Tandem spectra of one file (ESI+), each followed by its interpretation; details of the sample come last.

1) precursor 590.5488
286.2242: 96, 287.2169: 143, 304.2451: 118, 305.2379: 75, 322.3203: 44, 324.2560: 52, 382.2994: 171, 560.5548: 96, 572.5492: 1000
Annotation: Ion formula C38H72NO3+; adduct and structure open. This scan alone may not settle the call. Much of the strong signal is not assigned to this ion. Eluted at 1337 s.

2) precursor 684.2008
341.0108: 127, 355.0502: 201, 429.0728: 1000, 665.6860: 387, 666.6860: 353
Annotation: Likely siloxane background ion. This scan alone may not settle the call. (p = 0.93). Eluted at 1339 s.

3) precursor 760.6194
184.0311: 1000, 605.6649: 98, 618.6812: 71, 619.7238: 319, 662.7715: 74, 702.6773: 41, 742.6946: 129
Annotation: A weak lead: PE O-38:1, C43H86NO7P, [M+H]+. (p = 0.50). Eluted at 1339 s.

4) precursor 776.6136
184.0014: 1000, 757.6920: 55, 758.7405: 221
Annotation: Best ion formula, uncertain: C43H87NO8P+. This scan alone may not settle the call. Eluted at 1341 s.

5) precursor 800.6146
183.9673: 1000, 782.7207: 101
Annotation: Best ion formula, uncertain: C45H87NO8P+. This scan alone may not settle the call. Much of the strong signal is not assigned to this ion. Eluted at 1347 s.

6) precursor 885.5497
547.2377: 53, 607.3022: 1000 "C39H43O6+", 825.7128: 174, 826.6924: 100, 857.6156: 210, 867.8317: 151
Annotation: [M+H]+ of C55H72N4O6; a weak lead is Pheophytin-b, C=Cc1c(C)c2cc3nc(c4c5[nH]c(cc6nc(cc1[nH]2)C(C=O)=C6CC)c(C)c5C(=O)C4C(=O)OC)C(CCC(=O)OCC=C(C)CCCC(C)CCCC(C)CCCC(C)C)C3C or something close to it. Likely class: Tetrapyrroles and derivatives. This scan alone may not settle the call. (p = 0.61). Eluted at 1351 s.
Structure candidates for C55H72N4O6 [M+H]+, most likely first: Pheophytin-b, C=Cc1c(C)c2cc3nc(c4c5[nH]c(cc6nc(cc1[nH]2)C(C=O)=C6CC)c(C)c5C(=O)C4C(=O)OC)C(CCC(=O)OCC=C(C)CCCC(C)CCCC(C)CCCC(C)C)C3C 61%; none of these 39%

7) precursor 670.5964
95.0850: 166 "C7H11+", 97.1008: 68 "C7H13+", 107.0851: 59 "C8H11+", 109.1007: 126 "C8H13+", 119.0852: 76 "C9H11+", 121.1007: 92 "C9H13+", 123.1165: 82 "C9H15+", 133.1008: 76 "C10H13+", 135.1166: 67 "C10H15+", 137.1322: 41 "C10H17+", 147.1167: 49 "C11H15+", 149.1322: 42 "C11H17+", 161.1318: 48 "C12H17+", 245.2258: 187 "C18H29+", 250.2525: 126 "C17H32N+", 262.2523: 908 "C18H32N+", 263.2363: 237 "C18H31O+", 280.2627: 1000 "C18H34NO+", 282.2780: 51 "C18H36NO+", 298.2734: 463 "C18H36NO2+", 316.2839: 92 "C18H38NO3+", 319.2986: 48 "C22H39O+", 336.3250: 81 "C22H42NO+", 337.3099: 79 "C22H41O2+", 338.2682: 119 "C20H36NO3+", 354.3349: 50 "C22H44NO2+", 372.3455: 52 "C22H46NO3+", 396.3462: 56 "C24H46NO3+", 598.5558: 54 "C40H72NO2+ (loss of H8O4)", 616.5655: 332 "C40H74NO3+ (loss of 3 H2O)", 634.5736: 625 "C40H76NO4+ (loss of 2 H2O)", 652.5848: 900 "C40H78NO5+ (loss of H2O)"
Annotation: A weak lead: Cer 40:1;O5, C40H79NO6, [M+H]+. (p = 0.86). Eluted at 1354 s.

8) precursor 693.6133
115.0862: 1000 "C5H11N2O+", 116.0702: 93 "C5H10NO2+", 133.0968: 51 "C5H13N2O2+", 159.0761: 44 "C6H11N2O3+", 265.2520: 56 "C18H33O+", 361.3208: 125 "C23H41N2O+", 379.3314: 313 "C23H43N2O2+", 380.3155: 189 "C23H42NO3+", 397.3418: 204 "C23H45N2O3+", 411.3572: 65 "C24H47N2O3+", 415.3526: 53 "C23H47N2O4+"
Annotation: C42H81N2O5+; most likely C42H80N2O5 as [M+H]+. No structure assigned. Likely class: Carboxylic acids and derivatives. (p = 0.96). Eluted at 1355 s.
Structure candidates for C42H80N2O5 [M+H]+, most likely first: CCCCCCCCCCCCCCCC(CC(=O)NC(CCCN)C(=O)O)OC(=O)CCCCCCCCCC1CC1CCCCCC 24%; CCCCCCCCCC=CCCCCCCCC(=O)OC(CCCCCCCCC)CCCCCCCC(=O)NC(CCCN)C(=O)O 3%; CCCCCCCCC=CCCCCCCCCC(=O)OC(CCCCCCCCCCCCCCC)CC(=O)NC(CCCN)C(=O)O (in silico) 3%; none of these 70%

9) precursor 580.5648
256.2629: 145 "C16H34NO+", 306.3146: 145 "C21H40N+", 324.3253: 306 "C21H42NO+", 342.3358: 68 "C21H44NO2+", 544.5439: 67 "C37H70NO+ (loss of 2 H2O)", 562.5543: 1000 "C37H72NO2+ (loss of H2O)", 580.5627: 81 "C37H74NO3+ (precursor)"
Annotation: A weak lead: Cer 37:1;O2, C37H73NO3, [M+H]+. (p = 0.54). Eluted at 1356 s.

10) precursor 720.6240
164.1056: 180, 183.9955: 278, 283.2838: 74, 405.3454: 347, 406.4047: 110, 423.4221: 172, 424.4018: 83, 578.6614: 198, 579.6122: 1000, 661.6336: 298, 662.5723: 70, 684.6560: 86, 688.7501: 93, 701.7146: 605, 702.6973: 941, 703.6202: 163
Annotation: Best ion formula, uncertain: C41H87NO6P+. This scan alone may not settle the call. Eluted at 1357 s.

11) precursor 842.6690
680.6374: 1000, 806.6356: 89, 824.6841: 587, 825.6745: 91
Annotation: Best ion formula, uncertain: C48H92NO10+. This scan alone may not settle the call. Eluted at 1357 s.

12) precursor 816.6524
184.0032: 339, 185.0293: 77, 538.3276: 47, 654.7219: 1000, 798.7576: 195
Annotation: Best ion formula, uncertain: C46H90NO10+. This scan alone may not settle the call. Much of the strong signal is not assigned to this ion. Eluted at 1358 s.

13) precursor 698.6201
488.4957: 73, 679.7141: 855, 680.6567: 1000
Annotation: Likely inorganic or metal-containing ion. (p = 0.65). Eluted at 1359 s.

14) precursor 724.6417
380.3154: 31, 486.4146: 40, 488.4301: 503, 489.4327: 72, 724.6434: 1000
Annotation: Candidate ion formulas, none certain: C44H86NO6+ 0.89. If C44H86NO6+: assigned ions: 488.4301 C28H58NO5+, 486.4146 C28H56NO5+, 380.3154 C23H42NO3+. Eluted at 1360 s.

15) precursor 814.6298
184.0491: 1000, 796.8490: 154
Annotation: Best ion formula, uncertain: C46H89NO8P+. (p = 0.59). Eluted at 1362 s.

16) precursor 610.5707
266.2836: 50 "C18H36N+", 272.2579: 117 "C16H34NO2+", 284.2943: 55 "C18H38NO+", 320.3304: 209 "C22H42N+", 338.3412: 272 "C22H44NO+", 352.3564: 45 "C23H46NO+", 574.5547: 124 "C38H72NO2+ (loss of 2 H2O)", 578.5499: 137 "C37H72NO3+ (loss of CH4O)", 592.5648: 1000 "C38H74NO3+ (loss of H2O)", 610.5675: 41
Annotation: Likely the lipid Cer 38:1;O3 (C38H75NO4, [M+H]+). (p = 0.76). Eluted at 1362 s.

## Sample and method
Source given for the study: soil microbial community
Instrument: LTQ Orbitrap Velos Pro
Sample: treatment: dry soil, no rewetting; material: arid grassland soil; time: 0 min after wet-up; method: LC-MS/MS positive mode, reversed-phase lipidomics
Study: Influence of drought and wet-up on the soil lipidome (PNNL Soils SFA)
Tags: soil lipidomics, drought, wet-up
